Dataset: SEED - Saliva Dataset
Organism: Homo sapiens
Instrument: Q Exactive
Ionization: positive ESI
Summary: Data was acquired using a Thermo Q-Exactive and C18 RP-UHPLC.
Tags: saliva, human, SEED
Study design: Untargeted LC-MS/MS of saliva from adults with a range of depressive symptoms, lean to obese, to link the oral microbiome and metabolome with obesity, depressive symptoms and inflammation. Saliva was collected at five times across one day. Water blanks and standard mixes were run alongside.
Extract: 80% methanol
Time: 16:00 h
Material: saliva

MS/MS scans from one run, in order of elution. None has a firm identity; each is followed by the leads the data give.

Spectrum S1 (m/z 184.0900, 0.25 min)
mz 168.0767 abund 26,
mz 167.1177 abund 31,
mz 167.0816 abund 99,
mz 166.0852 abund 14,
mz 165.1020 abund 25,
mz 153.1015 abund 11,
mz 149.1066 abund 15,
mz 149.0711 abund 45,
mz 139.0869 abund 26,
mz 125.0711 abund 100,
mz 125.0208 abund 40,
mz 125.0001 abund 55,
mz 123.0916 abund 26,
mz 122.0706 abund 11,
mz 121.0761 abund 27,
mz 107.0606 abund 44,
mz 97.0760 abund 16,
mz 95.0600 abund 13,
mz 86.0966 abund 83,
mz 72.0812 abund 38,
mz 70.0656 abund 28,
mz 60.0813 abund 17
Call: Low-mass fragments fit 123.0916 C7H11N2+, 121.0761 C7H9N2+, 107.0606 C6H7N2+, 97.0760 C5H9N2+, 95.0600 C5H7N2+, 72.0812 C4H10N+, 70.0656 C4H8N+. Often a marker: 70.0656 (proline immonium); isomers are possible.

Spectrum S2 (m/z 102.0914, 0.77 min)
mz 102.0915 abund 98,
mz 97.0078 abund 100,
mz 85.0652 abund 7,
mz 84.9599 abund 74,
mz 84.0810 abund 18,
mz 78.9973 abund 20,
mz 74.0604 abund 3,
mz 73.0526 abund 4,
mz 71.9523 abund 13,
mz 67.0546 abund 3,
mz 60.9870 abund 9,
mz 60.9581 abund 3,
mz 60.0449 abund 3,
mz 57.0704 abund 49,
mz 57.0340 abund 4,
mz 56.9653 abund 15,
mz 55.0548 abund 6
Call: The ion is C5H12NO+. Some main peaks are unassigned, so the spectrum may be mixed.

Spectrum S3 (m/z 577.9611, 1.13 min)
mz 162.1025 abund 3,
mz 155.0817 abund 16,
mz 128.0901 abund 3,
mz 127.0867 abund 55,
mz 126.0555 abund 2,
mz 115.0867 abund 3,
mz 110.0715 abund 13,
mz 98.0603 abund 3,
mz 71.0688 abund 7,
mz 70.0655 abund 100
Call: Low-mass fragments fit 155.0817 C7H11N2O2+, 127.0867 C6H11N2O+, 110.0715 C5H8N3+, 70.0655 C4H8N+. Often a marker: 70.0655 (proline immonium); isomers are possible.

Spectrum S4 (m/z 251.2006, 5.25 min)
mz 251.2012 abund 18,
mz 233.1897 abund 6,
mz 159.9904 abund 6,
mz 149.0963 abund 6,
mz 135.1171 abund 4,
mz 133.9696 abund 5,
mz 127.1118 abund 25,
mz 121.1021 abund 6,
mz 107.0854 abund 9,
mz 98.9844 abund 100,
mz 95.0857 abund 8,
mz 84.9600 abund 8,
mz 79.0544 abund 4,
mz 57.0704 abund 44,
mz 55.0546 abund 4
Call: The ion is C16H27O2+. Some main peaks are unassigned, so the spectrum may be mixed.

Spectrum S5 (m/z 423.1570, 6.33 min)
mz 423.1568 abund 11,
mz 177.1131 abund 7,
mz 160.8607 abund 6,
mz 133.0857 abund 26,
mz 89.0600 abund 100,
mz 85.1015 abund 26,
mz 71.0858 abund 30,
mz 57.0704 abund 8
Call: Candidate ion formulas, none certain: C21H28O7P+ 0.42. Low-mass fragments fit 89.0600 C4H9O2+, 85.1015 C6H13+, 71.0858 C5H11+, 57.0704 C4H9+. Often a marker: 89.0600 (polyethylene glycol unit); isomers are possible.

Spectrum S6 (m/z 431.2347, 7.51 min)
mz 375.1730 abund 100 = C21H28O4P+ (C4H8 lost),
mz 319.1097 abund 67 = C17H20O4P+,
mz 312.2975 abund 29,
mz 311.2949 abund 84,
mz 263.0472 abund 75 = C13H12O4P+,
mz 99.0799 abund 6 = C6H11O+,
mz 85.8936 abund 7,
mz 57.0705 abund 42 = C4H9+
Call: Tentative composition C25H36O4P+. This scan alone may not settle the call.

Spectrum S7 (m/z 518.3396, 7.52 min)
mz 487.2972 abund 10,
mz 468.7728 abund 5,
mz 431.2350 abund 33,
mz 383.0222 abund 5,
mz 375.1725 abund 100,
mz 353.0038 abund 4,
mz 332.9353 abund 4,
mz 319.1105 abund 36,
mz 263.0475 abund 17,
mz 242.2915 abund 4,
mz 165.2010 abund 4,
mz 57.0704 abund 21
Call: Candidate ion formulas, none certain: C30H49NO4P+ 0.78. If right, neutral C30H48NO4P, [M+H]+. Under C30H49NO4P+: fragments: 487.2972 C29H44O4P+, 431.2350 C25H36O4P+, 375.1725 C21H28O4P+, 319.1105 C17H20O4P+, 263.0475 C13H12O4P+, 57.0704 C4H9+.

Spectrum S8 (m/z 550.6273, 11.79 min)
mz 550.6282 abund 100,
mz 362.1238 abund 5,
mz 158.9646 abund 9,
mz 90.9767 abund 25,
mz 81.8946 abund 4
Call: Likely inorganic or metal-containing ion.

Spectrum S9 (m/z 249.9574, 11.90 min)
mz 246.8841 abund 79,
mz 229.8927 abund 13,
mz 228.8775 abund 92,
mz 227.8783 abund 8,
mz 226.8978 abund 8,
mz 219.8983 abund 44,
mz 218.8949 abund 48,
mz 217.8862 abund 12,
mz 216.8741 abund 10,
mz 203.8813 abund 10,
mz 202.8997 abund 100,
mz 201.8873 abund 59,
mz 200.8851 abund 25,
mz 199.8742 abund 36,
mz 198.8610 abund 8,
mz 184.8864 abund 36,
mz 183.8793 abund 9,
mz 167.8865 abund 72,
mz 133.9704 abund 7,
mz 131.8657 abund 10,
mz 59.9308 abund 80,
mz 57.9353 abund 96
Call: Likely inorganic or metal-containing ion.

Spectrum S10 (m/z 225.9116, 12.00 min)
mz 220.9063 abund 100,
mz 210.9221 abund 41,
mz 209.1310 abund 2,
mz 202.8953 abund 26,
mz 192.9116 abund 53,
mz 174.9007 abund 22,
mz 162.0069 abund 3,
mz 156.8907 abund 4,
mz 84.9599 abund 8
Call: Likely inorganic or metal-containing ion.
